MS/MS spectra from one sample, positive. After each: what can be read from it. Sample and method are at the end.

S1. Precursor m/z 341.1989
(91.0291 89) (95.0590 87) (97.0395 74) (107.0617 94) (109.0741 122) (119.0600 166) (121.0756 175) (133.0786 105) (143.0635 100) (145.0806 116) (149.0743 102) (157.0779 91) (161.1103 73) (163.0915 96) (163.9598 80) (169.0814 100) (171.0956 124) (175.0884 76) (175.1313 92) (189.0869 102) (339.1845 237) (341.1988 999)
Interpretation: Fragments with one fitting formula: 121.0756 C7H9N2+, 119.0600 C7H7N2+, 97.0395 C4H5N2O+, 91.0291 C5H3N2+. RT 350 s.

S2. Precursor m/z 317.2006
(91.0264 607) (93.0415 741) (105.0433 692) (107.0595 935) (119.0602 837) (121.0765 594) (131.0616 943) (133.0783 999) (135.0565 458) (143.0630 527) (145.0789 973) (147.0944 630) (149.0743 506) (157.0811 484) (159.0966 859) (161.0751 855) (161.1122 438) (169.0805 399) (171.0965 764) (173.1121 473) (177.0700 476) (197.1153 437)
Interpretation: Fragments with one fitting formula: 121.0765 C7H9N2+, 119.0602 C7H7N2+. RT 352 s.

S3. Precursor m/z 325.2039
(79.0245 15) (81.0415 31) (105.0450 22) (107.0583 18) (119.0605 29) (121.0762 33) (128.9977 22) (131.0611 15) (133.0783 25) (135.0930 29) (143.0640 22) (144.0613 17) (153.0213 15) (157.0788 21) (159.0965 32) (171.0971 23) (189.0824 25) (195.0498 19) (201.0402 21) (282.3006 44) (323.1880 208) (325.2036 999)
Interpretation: Fragments with one fitting formula: 121.0762 C7H9N2+, 119.0605 C7H7N2+, 105.0450 C6H5N2+. RT 353 s.

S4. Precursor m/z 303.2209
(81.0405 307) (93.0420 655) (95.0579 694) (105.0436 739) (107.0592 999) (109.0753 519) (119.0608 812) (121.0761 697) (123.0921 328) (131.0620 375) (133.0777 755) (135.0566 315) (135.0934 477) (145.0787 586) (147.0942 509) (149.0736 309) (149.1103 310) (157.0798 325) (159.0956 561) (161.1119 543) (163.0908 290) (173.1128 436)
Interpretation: Unassigned. RT 353 s.

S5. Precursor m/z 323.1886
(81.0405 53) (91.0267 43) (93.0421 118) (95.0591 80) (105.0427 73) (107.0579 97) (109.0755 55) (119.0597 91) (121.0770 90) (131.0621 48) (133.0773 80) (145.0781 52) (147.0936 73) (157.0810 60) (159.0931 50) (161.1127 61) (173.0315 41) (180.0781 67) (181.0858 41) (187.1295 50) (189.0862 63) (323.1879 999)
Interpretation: Fragments with one fitting formula: 109.0755 C6H9N2+. RT 355 s.

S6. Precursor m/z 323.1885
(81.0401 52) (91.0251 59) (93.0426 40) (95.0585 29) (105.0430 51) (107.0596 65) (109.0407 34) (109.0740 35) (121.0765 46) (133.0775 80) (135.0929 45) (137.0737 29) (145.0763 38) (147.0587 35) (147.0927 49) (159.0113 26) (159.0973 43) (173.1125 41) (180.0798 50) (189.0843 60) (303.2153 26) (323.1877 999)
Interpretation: Fragments with one fitting formula: 145.0763 C9H9N2+, 121.0765 C7H9N2+. RT 357 s.

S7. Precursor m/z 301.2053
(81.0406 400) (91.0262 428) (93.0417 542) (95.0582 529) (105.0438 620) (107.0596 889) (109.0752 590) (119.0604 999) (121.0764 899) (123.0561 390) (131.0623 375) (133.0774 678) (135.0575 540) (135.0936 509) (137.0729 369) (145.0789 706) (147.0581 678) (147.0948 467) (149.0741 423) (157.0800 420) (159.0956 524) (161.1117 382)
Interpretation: Unknown. RT 357 s.

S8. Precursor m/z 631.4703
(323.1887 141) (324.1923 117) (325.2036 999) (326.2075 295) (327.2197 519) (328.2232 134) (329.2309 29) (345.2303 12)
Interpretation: Formula candidates: C37H63N2O6+, score 0.16. RT 357 s.

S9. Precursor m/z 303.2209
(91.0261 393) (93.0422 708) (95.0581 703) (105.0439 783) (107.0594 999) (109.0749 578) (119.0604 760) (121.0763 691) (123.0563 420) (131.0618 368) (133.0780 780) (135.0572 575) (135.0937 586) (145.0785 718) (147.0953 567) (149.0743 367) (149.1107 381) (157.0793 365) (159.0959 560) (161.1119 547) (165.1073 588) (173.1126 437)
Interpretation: Not annotated. RT 358 s.

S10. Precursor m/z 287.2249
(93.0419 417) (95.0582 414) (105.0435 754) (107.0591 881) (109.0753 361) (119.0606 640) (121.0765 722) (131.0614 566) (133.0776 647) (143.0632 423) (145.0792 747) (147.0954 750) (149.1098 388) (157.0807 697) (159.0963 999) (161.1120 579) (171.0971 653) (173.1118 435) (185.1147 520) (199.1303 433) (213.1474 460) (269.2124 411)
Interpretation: Fragments with one fitting formula: 121.0765 C7H9N2+, 119.0606 C7H7N2+. RT 358 s.

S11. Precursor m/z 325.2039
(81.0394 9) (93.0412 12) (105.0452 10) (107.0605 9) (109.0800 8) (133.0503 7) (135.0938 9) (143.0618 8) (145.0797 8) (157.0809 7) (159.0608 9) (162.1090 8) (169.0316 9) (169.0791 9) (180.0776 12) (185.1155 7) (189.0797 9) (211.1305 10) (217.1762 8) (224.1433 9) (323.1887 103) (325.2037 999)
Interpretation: Fragments with one fitting formula: 107.0605 C6H7N2+, 105.0452 C6H5N2+. RT 359 s.

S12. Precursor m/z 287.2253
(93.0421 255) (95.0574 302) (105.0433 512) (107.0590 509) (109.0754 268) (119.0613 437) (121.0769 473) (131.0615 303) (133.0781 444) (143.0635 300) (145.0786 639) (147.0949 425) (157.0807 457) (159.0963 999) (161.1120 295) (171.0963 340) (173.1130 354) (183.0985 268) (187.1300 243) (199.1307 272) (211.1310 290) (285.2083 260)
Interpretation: Not annotated. RT 360 s.

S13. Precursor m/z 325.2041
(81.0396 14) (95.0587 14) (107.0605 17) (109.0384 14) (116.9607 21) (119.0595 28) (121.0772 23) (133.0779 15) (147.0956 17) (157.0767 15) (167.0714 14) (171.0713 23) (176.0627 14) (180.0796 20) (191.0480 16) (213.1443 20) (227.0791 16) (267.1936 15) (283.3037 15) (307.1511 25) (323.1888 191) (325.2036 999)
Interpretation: Fragments with one fitting formula: 107.0605 C6H7N2+. RT 361 s.

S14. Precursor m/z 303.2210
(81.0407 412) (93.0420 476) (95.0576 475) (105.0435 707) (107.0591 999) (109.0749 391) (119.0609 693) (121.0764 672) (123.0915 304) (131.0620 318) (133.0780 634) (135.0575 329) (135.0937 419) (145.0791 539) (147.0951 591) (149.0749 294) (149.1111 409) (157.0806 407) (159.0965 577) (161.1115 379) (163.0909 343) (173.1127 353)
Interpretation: Unassigned. RT 361 s.

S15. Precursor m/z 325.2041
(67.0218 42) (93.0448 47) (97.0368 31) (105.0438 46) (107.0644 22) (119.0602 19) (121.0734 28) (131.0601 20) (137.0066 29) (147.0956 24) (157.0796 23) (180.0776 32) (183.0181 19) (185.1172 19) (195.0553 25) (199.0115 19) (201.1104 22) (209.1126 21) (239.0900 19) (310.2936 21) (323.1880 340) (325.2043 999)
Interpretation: Fragments with one fitting formula: 119.0602 C7H7N2+, 93.0448 C5H5N2+. RT 363 s.

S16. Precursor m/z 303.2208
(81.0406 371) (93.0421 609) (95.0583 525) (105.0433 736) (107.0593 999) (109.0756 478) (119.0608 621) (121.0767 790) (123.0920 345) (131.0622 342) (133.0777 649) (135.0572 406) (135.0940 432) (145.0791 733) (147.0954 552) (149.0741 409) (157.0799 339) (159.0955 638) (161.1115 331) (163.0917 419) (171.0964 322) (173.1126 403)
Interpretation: Unassigned. RT 363 s.

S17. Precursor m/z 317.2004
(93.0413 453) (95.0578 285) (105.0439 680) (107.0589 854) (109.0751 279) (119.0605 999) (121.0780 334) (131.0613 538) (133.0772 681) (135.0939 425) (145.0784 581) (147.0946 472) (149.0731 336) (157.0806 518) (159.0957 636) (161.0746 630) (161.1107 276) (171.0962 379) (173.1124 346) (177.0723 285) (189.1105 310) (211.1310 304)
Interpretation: Fragments with one fitting formula: 119.0605 C7H7N2+. RT 364 s.

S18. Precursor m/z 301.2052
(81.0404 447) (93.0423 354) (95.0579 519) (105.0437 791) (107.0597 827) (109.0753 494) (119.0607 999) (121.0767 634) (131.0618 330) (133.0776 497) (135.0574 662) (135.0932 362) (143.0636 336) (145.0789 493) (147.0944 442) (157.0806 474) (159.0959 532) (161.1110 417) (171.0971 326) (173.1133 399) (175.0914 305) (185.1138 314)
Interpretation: Not annotated. RT 365 s.

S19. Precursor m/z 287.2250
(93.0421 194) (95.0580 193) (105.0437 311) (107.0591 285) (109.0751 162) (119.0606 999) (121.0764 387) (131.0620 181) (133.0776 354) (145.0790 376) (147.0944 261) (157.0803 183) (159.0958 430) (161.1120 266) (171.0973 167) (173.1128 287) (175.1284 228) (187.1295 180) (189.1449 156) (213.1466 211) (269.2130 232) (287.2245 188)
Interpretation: Mass differences fit H2O to 269.2130. Fragments with one fitting formula: 121.0764 C7H9N2+, 119.0606 C7H7N2+. RT 365 s.

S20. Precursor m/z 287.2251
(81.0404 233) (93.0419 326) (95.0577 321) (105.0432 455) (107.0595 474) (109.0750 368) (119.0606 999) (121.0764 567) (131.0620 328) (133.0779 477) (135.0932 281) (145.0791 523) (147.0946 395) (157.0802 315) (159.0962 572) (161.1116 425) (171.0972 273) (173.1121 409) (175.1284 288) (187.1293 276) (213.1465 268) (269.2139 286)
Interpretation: Mass differences fit H2O to 269.2139. Fragments with one fitting formula: 121.0764 C7H9N2+, 119.0606 C7H7N2+. RT 369 s.

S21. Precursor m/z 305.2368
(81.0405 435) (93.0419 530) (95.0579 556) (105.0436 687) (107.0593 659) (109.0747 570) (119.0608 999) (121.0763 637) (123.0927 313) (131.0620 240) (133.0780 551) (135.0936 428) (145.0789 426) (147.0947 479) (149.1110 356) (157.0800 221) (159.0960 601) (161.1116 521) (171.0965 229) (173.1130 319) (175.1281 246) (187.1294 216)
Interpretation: Unknown. RT 371 s.

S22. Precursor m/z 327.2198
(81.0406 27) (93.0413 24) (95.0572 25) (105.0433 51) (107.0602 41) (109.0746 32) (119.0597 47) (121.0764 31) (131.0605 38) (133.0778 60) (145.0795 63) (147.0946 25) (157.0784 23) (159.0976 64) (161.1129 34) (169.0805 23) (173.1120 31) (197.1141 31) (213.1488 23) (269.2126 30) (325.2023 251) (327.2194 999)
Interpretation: Fragments with one fitting formula: 131.0605 C8H7N2+, 121.0764 C7H9N2+, 107.0602 C6H7N2+. RT 372 s.

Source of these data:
Organism: Sarcophyton glaucum
Mass spectrometer: maXis
Preparation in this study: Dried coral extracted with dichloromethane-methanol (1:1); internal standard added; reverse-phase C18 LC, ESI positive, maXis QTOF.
Extract: dichloromethane-methanol (1:1)
Latitude and longitude as deposited: 7.26 N, 134.52 E
Material: soft coral tissue, dried
Method: C18 reverse phase, ESI positive, maXis
Genotype: clade F
Dataset: Sarcophyton coral samples from Palau
Keywords: coral
MassIVE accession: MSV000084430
